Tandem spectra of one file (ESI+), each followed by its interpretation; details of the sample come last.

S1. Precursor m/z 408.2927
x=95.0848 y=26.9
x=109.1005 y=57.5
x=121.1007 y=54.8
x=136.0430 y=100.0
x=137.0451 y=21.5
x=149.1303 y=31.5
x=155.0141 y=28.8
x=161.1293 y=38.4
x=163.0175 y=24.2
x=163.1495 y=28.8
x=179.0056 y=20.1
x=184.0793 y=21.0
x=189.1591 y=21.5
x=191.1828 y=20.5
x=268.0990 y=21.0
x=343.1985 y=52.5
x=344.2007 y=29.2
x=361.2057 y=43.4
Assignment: Tentative composition C24H42NO2S+. This scan alone may not settle the call. Retention 8.2 min.

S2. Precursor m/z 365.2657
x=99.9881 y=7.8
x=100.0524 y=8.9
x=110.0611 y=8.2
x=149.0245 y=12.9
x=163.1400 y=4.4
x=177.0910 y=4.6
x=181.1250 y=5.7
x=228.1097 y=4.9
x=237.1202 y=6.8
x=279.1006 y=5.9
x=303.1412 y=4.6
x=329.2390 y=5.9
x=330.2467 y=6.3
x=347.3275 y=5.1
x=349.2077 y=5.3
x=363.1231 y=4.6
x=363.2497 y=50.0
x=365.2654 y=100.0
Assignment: Tentative composition C20H38NaO4+. This ion alone may not settle the call. Retention 8.3 min.

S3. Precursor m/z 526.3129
x=95.0852 y=5.3 C7H11+
x=184.0727 y=10.8 C5H15NO4P+
x=341.3040 y=100.0 C21H41O3+
x=342.3092 y=18.9
x=343.3209 y=3.3
x=471.2860 y=4.4
x=526.3068 y=6.1
Assignment: Likely formula C24H48NO9P ([M+H]+, ion C24H49NO9P+). Likely class: Glycerophospholipids. This scan alone may not settle the call. Confidence 0.92. Retention 8.1 min.

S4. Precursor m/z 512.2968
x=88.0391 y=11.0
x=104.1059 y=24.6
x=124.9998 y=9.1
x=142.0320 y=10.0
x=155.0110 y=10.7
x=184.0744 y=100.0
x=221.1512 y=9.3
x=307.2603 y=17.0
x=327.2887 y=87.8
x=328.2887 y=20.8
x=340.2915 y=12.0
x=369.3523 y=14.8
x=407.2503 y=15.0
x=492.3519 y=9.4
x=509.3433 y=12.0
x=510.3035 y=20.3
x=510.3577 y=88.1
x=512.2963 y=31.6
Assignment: Tentative composition C23H47NO9P+. This scan alone may not settle the call. Retention 7.8 min.

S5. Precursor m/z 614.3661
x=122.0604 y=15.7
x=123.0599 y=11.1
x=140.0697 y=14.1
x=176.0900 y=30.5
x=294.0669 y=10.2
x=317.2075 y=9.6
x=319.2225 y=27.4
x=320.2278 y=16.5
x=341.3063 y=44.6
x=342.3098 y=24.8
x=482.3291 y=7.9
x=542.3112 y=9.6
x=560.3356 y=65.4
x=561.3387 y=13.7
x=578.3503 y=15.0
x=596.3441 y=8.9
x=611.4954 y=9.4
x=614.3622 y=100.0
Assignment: Precursor loses 3 H2O to 560.3356. Small ions: 122.0604 C7H8NO+. Retention 8.3 min.

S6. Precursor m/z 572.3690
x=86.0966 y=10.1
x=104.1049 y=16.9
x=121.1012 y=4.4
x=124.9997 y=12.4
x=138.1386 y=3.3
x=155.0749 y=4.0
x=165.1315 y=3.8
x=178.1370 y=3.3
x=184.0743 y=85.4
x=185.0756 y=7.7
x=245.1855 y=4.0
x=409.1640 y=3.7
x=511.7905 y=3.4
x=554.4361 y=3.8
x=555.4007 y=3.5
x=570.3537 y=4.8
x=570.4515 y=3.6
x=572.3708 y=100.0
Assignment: Tentative composition C30H55NO7P+. Retention 7.9 min.

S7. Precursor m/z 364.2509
x=81.0693 y=10.9 C6H9+
x=113.1301 y=10.2
x=120.0799 y=9.2 C8H10N+
x=126.0209 y=100.0 C2H8NO3S+
x=127.0207 y=11.5 C6H7OS+
x=128.0147 y=8.1
x=137.1369 y=8.1
x=149.0235 y=12.2
x=176.0406 y=9.5
x=195.1338 y=10.2
x=221.0704 y=11.2
x=235.2097 y=8.8
x=263.2079 y=9.8
x=313.1270 y=8.8
x=339.2290 y=10.2
x=357.2473 y=10.5
x=362.2959 y=10.2
x=364.2500 y=39.0 precursor
Assignment: Likely Tau-C16:0, CCCCCCCCCCCCCCCC(=O)NCCS(=O)(=O)O or a close isomer (C18H37NO4S, [M+H]+). Likely class: Fatty Acyls. Confidence 0.75. Retention 7.8 min.
Structure candidates for C18H37NO4S [M+H]+, most likely first: Tau-C16:0, CCCCCCCCCCCCCCCC(=O)NCCS(=O)(=O)O 43%; other 57%

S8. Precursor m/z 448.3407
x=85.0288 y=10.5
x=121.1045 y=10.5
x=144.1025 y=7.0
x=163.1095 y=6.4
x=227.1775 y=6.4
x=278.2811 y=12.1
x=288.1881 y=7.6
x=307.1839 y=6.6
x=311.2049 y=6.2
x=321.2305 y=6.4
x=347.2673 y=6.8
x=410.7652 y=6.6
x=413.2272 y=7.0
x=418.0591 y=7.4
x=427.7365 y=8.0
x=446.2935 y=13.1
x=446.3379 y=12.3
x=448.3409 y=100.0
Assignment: Tentative composition C27H46NO4+. This scan alone may not settle the call. Retention 7.7 min.

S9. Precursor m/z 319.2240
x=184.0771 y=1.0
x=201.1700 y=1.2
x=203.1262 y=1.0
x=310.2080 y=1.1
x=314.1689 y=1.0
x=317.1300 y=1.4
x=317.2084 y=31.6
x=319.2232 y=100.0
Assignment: No annotation. Retention 8.1 min.

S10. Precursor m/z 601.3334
x=98.9847 y=4.7 H4O4P+
x=140.0959 y=3.5
x=155.0133 y=5.8
x=261.0328 y=5.5
x=267.2692 y=3.5
x=317.0635 y=3.7
x=335.0755 y=3.8
x=341.3038 y=100.0 C21H41O3+
x=342.3068 y=24.1
x=343.1933 y=5.3
x=343.3092 y=6.3
x=565.2994 y=7.5
x=583.3244 y=20.7 C27H52O11P+ (H2O lost)
x=584.3215 y=6.2
x=598.3405 y=5.7
x=598.8640 y=3.4
x=599.3868 y=4.6
x=599.4352 y=3.5
Assignment: A weak lead: LPI 18:0, C27H53O12P, [M+H]+. This scan alone may not settle the call. Confidence 0.69. Retention 8.2 min.

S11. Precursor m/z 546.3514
x=86.0969 y=7.7 C5H12N+
x=104.1056 y=37.1
x=146.9816 y=8.3 C2H5NaO4P+
x=180.9582 y=2.5
x=184.0737 y=2.6
x=341.3062 y=8.9
x=410.7620 y=2.6
x=443.2463 y=3.9
x=461.2622 y=4.9 C21H43NaO7P+ (C5H11N lost)
x=477.2299 y=2.7
x=487.2061 y=2.4
x=487.2788 y=58.1 C23H45NaO7P+ (C3H9N lost)
x=488.2827 y=20.3
x=506.3869 y=2.3
x=524.3649 y=3.9
x=543.3291 y=4.8
x=544.3265 y=3.6
x=546.3514 y=100.0 precursor
Assignment: Likely the lipid LPC 18:0 (C26H54NO7P, [M+Na]+). This scan alone may not settle the call. Confidence 0.75. Retention 8.4 min.

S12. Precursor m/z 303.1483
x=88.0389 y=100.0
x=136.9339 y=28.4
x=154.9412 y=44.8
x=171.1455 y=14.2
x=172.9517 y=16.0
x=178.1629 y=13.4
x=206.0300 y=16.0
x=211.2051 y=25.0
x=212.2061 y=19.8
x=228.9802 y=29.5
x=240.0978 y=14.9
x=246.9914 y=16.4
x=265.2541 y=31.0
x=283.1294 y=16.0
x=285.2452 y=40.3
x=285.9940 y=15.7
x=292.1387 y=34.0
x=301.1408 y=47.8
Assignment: Small ions: 88.0389 C3H6NO2+. Retention 8.3 min.

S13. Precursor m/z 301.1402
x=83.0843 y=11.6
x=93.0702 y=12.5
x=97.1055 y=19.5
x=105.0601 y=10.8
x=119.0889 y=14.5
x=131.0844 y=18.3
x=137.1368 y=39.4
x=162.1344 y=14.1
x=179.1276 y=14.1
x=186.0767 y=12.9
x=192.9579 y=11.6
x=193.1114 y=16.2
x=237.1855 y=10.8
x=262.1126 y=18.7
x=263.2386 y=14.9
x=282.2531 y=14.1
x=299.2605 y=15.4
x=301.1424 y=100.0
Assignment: Tentative composition C16H22NaO4+. This ion alone may not settle the call. Much of the strong signal is not assigned to this ion. Retention 8.1 min.

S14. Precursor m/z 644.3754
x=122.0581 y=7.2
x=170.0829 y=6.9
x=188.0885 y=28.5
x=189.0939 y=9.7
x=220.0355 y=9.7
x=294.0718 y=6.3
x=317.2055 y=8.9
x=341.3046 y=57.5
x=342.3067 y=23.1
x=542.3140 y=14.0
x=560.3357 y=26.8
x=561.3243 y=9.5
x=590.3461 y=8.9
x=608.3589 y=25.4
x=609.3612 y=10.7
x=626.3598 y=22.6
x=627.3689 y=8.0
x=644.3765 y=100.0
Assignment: Tentative composition C29H59NO12P+. Retention 8.1 min.

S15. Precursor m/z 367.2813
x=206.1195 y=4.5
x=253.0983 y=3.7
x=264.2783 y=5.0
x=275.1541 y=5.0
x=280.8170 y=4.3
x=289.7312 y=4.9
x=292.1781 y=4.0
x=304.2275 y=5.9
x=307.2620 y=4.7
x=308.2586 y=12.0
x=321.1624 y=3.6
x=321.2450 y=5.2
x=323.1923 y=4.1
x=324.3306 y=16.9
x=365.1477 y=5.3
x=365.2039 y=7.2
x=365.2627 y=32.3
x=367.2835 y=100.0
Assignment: Tentative composition C20H40NaO4+. This ion alone may not settle the call. Retention 8.1 min.

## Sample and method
Organism or sample type: Mus musculus
Acquired on: maXis
Preparation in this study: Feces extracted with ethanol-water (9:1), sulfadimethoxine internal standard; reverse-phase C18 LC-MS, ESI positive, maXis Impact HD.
Health: HCC
Strain: C57Bl/6
Treatment: high-fat diet
Time: 11 months
Extract: ethanol-water (9:1)
Material: feces
Method: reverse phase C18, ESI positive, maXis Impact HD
Antibiotics: none
Project: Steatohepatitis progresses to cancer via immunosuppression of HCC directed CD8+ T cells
